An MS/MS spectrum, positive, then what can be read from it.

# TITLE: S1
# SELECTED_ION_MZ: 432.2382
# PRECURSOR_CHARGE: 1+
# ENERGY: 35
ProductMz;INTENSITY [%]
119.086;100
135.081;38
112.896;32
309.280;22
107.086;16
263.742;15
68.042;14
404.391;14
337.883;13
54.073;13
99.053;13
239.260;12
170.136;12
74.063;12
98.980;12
Tentative composition C24H34NO6+. Another ion of the same compound would help confirm this. Some main peaks are unassigned, so the spectrum may be mixed. Retention 2.3 min.

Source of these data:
Organism: Vibrio cholerae
Acquired on: Thermo Fusion Orbitrap
Study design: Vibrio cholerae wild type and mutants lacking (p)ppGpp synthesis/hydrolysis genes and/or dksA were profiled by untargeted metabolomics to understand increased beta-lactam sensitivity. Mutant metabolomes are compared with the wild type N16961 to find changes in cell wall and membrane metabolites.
Method: hilic pos
Strain: N16961 background
Material: bacterial cells
Sample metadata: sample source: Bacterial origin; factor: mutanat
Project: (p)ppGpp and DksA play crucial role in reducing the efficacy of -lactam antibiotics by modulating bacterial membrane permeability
